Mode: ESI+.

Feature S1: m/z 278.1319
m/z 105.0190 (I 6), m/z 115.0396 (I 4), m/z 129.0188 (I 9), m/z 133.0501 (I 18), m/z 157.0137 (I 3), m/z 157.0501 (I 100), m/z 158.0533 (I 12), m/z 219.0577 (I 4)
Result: [M+H]+ of C12H20O7, probably Triethyl citrate, CCOC(=O)CC(O)(CC(=O)OCC)C(=O)OCC. The selected precursor is its M+1 isotope peak. It comes off at 2.2 min.

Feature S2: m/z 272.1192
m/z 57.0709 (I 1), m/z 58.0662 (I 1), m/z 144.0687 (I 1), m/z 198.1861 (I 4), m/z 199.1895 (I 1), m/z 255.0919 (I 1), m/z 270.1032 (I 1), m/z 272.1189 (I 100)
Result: C18H14N3+; most likely C18H13N3 as [M+H]+. No structure assigned. It comes off at 12.0 min.

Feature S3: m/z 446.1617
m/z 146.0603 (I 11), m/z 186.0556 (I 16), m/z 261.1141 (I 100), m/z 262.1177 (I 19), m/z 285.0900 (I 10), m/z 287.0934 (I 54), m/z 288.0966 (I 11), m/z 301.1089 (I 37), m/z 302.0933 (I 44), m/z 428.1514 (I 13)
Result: Mass differences fit H2O to 428.1514. Low-mass fragments fit 146.0603 C9H8NO+. It comes off at 9.4 min.

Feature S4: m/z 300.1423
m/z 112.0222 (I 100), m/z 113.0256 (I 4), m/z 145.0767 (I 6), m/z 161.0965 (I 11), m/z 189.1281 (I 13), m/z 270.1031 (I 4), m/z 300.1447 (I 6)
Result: Formula candidates: C18H22NOS+ (score 0.86, explains 60%). The first would be C18H21NOS as [M+H]+. Under C18H22NOS+: main product ions: 189.1281 C13H17O+, 161.0965 C11H13O+, 112.0222 C5H6NS+. It comes off at 10.9 min.

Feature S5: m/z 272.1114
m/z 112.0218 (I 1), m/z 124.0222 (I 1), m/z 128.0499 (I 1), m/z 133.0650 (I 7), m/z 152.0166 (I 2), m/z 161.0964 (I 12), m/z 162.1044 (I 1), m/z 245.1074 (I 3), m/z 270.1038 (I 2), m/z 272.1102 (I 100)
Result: Formula candidates: C16H18NOS+ (score 0.94, explains 60%). The first would be C16H17NOS as [M+H]+. Under C16H18NOS+: assigned ions: 161.0964 C11H13O+, 152.0166 C7H6NOS+, 133.0650 C9H9O+, 128.0499 C9H6N+, 124.0222 C6H6NS+, 112.0218 C5H6NS+. It comes off at 9.9 min.

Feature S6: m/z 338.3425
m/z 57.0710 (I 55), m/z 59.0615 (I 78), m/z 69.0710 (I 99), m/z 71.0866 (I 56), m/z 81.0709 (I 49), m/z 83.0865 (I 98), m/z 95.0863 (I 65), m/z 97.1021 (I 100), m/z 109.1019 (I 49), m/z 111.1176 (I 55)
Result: C22H44NO+; most likely C22H43NO as [M+H]+. No structure assigned. It comes off at 11.0 min.
Peaks: 111.1176: C8H15+; 109.1019: C8H13+; 97.1021: C7H13+; 95.0863: C7H11+; 83.0865: C6H11+; 81.0709: C6H9+; 71.0866: C5H11+; 69.0710: C5H9+; 57.0710: C4H9+

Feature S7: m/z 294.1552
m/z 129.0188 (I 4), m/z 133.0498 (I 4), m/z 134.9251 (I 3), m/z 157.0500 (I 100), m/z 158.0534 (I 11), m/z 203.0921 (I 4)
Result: [M+NH4]+ of C12H20O7, probably Triethyl citrate, CCOC(=O)CC(O)(CC(=O)OCC)C(=O)OCC. It comes off at 0.2 min.
Peaks: 133.0498: C5H9O4+ (loss of C7H15NO3)
Possible structures for C12H20O7 [M+NH4]+ (probability): Triethyl citrate, CCOC(=O)CC(O)(CC(=O)OCC)C(=O)OCC: 0.87; not listed: 0.13

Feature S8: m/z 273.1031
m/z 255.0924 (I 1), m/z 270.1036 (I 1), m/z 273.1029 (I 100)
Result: The ion is C18H13N2O+. A better scan would help confirm this. It comes off at 11.2 min.

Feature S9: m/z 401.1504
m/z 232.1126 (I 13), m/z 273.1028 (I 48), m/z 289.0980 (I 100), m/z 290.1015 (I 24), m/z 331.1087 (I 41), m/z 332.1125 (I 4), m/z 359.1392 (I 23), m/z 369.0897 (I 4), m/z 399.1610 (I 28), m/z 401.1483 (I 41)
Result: Formula candidates: C16H25N4O6S+ (score 0.16, explains 68%). Mass differences fit C2H2O to 359.1392. It comes off at 10.1 min.

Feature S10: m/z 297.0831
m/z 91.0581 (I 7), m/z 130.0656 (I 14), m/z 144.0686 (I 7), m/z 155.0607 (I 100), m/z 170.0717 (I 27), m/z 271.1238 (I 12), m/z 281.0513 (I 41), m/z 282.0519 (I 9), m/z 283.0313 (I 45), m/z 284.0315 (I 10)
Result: Low-mass fragments fit 130.0656 C9H8N+. It comes off at 11.2 min.

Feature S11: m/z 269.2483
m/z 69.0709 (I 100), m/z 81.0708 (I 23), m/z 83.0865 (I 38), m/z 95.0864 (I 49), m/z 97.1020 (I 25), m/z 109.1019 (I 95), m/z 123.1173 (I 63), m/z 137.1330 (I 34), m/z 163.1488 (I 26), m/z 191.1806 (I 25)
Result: C17H33O2+; most likely C17H32O2 as [M+H]+. No structure assigned. It comes off at 11.2 min.
Peaks: 191.1806: C14H23+ (loss of C3H10O2); 137.1330: C10H17+ (loss of C7H16O2); 123.1173: C9H15+ (loss of C8H18O2); 109.1019: C8H13+ (loss of C9H20O2); 97.1020: C7H13+ (loss of C10H20O2); 95.0864: C7H11+ (loss of C10H22O2); 83.0865: C6H11+ (loss of C11H22O2); 81.0708: C6H9+ (loss of C11H24O2); 69.0709: C5H9+
Possible structures for C17H32O2 [M+H]+ (probability): CC(O)CC1C(C)(O)CCC2C(C)(C)CCCC21C: 0.16; not listed: 0.84

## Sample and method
Source: Homo sapiens
Instrument: Q Exactive
Sample: material: cultured cells
Data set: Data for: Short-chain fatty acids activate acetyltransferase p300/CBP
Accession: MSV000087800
